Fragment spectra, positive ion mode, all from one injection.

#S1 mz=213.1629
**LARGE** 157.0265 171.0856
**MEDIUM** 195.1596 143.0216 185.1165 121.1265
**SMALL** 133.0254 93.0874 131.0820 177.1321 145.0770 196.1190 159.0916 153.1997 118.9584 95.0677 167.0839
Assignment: Tentative composition C16H21+. A better scan would help confirm this. Some main peaks are unassigned, so the spectrum may be mixed. Eluted at 3871 s.

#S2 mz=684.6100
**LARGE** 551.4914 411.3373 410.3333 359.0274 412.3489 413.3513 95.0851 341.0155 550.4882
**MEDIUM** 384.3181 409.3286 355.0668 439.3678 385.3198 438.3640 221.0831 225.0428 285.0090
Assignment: Ion formula C41H82NO6+; adduct and structure open. Eluted at 3784 s.

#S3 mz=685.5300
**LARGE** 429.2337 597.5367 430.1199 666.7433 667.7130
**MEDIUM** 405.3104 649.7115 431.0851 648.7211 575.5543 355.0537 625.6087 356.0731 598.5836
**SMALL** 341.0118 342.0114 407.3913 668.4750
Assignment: Tentative composition C41H74NaO6+. A better scan would help confirm this. Some main peaks are unassigned, so the spectrum may be mixed. Eluted at 3702 s.

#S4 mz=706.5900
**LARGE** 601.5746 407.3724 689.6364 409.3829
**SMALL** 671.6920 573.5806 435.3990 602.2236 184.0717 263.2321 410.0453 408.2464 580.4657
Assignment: Ion formula C43H80NO6+; adduct and structure open. A better scan would help confirm this. Estimated probability 0.95. Eluted at 3696 s.
Assigned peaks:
- 601.5746: C37H77O5+ (C6H3NO lost)

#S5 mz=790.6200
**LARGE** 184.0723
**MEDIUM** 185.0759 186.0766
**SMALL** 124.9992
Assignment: Tentatively the lipid PC 36:1 (C44H86NO8P, [M+H]+). What was isolated is the M+2 isotope of that ion. Estimated probability 0.56. Eluted at 3649 s.

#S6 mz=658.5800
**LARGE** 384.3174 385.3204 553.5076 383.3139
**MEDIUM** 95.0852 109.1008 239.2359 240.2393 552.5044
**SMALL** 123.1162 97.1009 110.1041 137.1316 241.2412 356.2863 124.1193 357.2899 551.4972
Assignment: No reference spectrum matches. No confident formula. Fragments with one fitting formula: 137.1316 C10H17+, 123.1162 C9H15+, 109.1008 C8H13+, 97.1009 C7H13+, 95.0852 C7H11+. Eluted at 3792 s.

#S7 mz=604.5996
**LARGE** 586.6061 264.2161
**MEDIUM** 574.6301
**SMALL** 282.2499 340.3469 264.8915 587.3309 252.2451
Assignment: Ion formula C40H78NO2+; adduct and structure open. A better scan would help confirm this. Some main peaks are unassigned, so the spectrum may be mixed. Eluted at 3720 s.

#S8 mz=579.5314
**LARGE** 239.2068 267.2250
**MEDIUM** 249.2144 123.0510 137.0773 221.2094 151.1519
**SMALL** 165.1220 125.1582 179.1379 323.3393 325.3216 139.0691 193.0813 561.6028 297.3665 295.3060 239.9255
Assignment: Ion formula C37H71O4+; adduct and structure open. A better scan would help confirm this. Eluted at 3676 s.

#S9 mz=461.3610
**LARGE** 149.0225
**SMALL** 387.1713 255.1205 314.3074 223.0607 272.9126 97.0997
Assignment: Ion C29H49O4+, likely [M+H]+ of C29H48O4; structure open. Likely class: Benzene and substituted derivatives. Estimated probability 0.91. Eluted at 3836 s.
Possible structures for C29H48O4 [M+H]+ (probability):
- 1-O-decyl 2-O-undecyl benzene-1,2-dicarboxylate, CCCCCCCCCCCOC(=O)c1ccccc1C(=O)OCCCCCCCCCC 0.16
- 2-henicosoxycarbonylbenzoic acid, CCCCCCCCCCCCCCCCCCCCCOC(=O)c1ccccc1C(=O)O 0.10
- 2-O-heptan-2-yl 1-O-tetradecyl benzene-1,2-dicarboxylate, CCCCCCCCCCCCCCOC(=O)c1ccccc1C(=O)OC(C)CCCCC 0.03
- other 0.71
Assigned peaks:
- 149.0225: C8H5O3+

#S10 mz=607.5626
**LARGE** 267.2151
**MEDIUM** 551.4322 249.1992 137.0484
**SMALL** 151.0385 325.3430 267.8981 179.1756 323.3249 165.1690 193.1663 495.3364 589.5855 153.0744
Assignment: Ion formula C39H75O4+; adduct and structure open. A better scan would help confirm this. Eluted at 3818 s.

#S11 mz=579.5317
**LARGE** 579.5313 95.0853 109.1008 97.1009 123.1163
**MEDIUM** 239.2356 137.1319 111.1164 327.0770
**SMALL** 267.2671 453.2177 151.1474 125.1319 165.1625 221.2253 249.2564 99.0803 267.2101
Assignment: Tentative composition C37H71O4+. Eluted at 3744 s.
Assigned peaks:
- 579.5313: C37H71O4+ precursor
- 267.2671: C18H35O+
- 239.2356: C16H31O+
- 151.1474: C11H19+
- 137.1319: C10H17+
- 125.1319: C9H17+
- 123.1163: C9H15+
- 111.1164: C8H15+
- 109.1008: C8H13+
- 97.1009: C7H13+
- 95.0853: C7H11+

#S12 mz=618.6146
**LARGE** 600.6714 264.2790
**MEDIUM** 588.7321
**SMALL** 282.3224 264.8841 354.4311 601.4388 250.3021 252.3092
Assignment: Ion formula C41H80NO2+; adduct and structure open. A better scan would help confirm this. Some main peaks are unassigned, so the spectrum may be mixed. Eluted at 3798 s.

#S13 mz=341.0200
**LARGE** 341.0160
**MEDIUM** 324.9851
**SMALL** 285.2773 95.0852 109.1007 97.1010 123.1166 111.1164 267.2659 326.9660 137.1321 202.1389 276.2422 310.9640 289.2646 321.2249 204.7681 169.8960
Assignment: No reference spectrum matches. No confident formula. Fragments with one fitting formula: 123.1166 C9H15+, 111.1164 C8H15+, 109.1007 C8H13+, 97.1010 C7H13+, 95.0852 C7H11+. Eluted at 3835 s.

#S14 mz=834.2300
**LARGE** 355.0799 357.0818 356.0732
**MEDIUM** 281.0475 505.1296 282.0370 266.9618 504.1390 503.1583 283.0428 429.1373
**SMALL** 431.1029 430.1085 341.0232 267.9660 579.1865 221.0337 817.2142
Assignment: Likely siloxane background ion. A better scan would help confirm this. Estimated probability 0.93. Eluted at 3817 s.

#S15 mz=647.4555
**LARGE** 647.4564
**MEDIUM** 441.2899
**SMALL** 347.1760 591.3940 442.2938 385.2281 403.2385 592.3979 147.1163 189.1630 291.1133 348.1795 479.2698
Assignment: Tentatively Irgafos 168, CC(C)(C)c1ccc(OP(Oc2ccc(C(C)(C)C)cc2C(C)(C)C)Oc2ccc(C(C)(C)C)cc2C(C)(C)C)c(C(C)(C)C)c1 or a related isomer (C42H63O3P, [M+H]+). Estimated probability 0.50. Eluted at 3806 s.
Possible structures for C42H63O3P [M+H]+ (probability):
- Irgafos 168, CC(C)(C)c1ccc(OP(Oc2ccc(C(C)(C)C)cc2C(C)(C)C)Oc2ccc(C(C)(C)C)cc2C(C)(C)C)c(C(C)(C)C)c1 0.38
- tris(3,5-ditert-butylphenyl) phosphite, CC(C)(C)c1cc(OP(Oc2cc(C(C)(C)C)cc(C(C)(C)C)c2)Oc2cc(C(C)(C)C)cc(C(C)(C)C)c2)cc(C(C)(C)C)c1 0.03
- other 0.59
Assigned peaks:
- 647.4564: C42H64O3P+ precursor
- 591.3940: C38H56O3P+ (C4H8 lost)
- 403.2385: C24H36O3P+
- 347.1760: C20H28O3P+
- 291.1133: C16H20O3P+
- 189.1630: C14H21+
- 147.1163: C11H15+

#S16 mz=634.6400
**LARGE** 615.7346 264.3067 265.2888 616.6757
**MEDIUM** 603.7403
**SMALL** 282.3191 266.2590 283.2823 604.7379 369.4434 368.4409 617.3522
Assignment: Likely inorganic or metal-containing ion. A better scan would help confirm this. Estimated probability 0.78. Eluted at 3857 s.

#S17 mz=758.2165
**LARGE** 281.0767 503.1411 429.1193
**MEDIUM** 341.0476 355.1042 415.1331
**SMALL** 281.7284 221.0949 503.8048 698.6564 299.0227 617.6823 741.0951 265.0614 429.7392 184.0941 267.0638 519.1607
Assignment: Likely siloxane background ion. A better scan would help confirm this. Estimated probability 0.93. Eluted at 3684 s.

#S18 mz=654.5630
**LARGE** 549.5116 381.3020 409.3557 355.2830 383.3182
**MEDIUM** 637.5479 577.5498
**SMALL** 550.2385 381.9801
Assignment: Tentative composition C39H76NO6+. Eluted at 3648 s.

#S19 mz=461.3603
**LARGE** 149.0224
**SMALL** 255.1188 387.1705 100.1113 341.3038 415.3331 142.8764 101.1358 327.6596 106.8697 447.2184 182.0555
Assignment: Ion C29H49O4+, likely [M+H]+ of C29H48O4; structure open. Estimated probability 0.91. Eluted at 3740 s.
Possible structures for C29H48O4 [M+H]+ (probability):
- 1-O-decyl 2-O-undecyl benzene-1,2-dicarboxylate, CCCCCCCCCCCOC(=O)c1ccccc1C(=O)OCCCCCCCCCC 0.16
- 2-henicosoxycarbonylbenzoic acid, CCCCCCCCCCCCCCCCCCCCCOC(=O)c1ccccc1C(=O)O 0.10
- 2-O-heptan-2-yl 1-O-tetradecyl benzene-1,2-dicarboxylate, CCCCCCCCCCCCCCOC(=O)c1ccccc1C(=O)OC(C)CCCCC 0.03
- other 0.71
Assigned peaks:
- 149.0224: C8H5O3+

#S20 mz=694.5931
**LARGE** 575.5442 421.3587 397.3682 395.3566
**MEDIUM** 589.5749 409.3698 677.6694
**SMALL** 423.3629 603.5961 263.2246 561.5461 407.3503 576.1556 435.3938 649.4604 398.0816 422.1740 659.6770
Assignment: Ion formula C42H80NO6+; adduct and structure open. A better scan would help confirm this. Eluted at 3747 s.

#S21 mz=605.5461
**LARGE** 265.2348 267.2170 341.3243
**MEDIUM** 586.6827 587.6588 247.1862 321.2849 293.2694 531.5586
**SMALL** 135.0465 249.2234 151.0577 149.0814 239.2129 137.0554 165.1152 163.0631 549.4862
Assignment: Ion formula C39H73O4+; adduct and structure open. A better scan would help confirm this. Some main peaks are unassigned, so the spectrum may be mixed. Eluted at 3692 s.

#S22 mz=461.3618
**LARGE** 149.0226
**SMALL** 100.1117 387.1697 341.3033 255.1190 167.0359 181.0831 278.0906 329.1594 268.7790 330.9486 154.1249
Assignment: Ion C29H49O4+, likely [M+H]+ of C29H48O4; structure open. Estimated probability 0.91. Eluted at 3669 s.
Possible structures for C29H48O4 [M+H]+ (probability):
- 1-O-decyl 2-O-undecyl benzene-1,2-dicarboxylate, CCCCCCCCCCCOC(=O)c1ccccc1C(=O)OCCCCCCCCCC 0.16
- 2-henicosoxycarbonylbenzoic acid, CCCCCCCCCCCCCCCCCCCCCOC(=O)c1ccccc1C(=O)O 0.10
- 2-O-heptan-2-yl 1-O-tetradecyl benzene-1,2-dicarboxylate, CCCCCCCCCCCCCCOC(=O)c1ccccc1C(=O)OC(C)CCCCC 0.03
- other 0.71
Assigned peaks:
- 341.3033: C21H41O3+ (C8H8O lost)
- 149.0226: C8H5O3+

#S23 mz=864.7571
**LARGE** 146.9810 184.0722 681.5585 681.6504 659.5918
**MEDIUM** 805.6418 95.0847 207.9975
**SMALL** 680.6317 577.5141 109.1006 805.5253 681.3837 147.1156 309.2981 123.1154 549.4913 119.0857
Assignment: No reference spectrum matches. No confident formula. Fragments with one fitting formula: 109.1006 C8H13+, 95.0847 C7H11+. Eluted at 3891 s.

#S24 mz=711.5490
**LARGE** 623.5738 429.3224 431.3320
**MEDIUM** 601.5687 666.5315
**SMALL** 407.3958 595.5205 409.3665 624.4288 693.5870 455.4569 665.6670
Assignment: Tentative composition C43H76NaO6+. Eluted at 3711 s.
Assigned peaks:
- 409.3665: C26H49O3+

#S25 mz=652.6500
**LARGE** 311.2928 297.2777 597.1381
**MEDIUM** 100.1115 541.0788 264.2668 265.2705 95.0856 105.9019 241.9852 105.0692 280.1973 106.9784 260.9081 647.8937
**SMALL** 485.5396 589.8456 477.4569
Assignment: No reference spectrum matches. No confident formula. Fragments with one fitting formula: 105.0692 C8H9+, 100.1115 C6H14N+, 95.0856 C7H11+. Eluted at 3857 s.

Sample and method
Organism: Mus musculus
Instrument: LTQ Orbitrap Velos
Study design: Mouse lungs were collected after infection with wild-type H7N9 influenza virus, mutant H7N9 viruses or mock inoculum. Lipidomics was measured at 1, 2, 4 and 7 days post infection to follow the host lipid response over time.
This injection: material: lung; time: 1 days; method: lipidomics LC-MS/MS positive mode, LTQ Orbitrap Velos
Title: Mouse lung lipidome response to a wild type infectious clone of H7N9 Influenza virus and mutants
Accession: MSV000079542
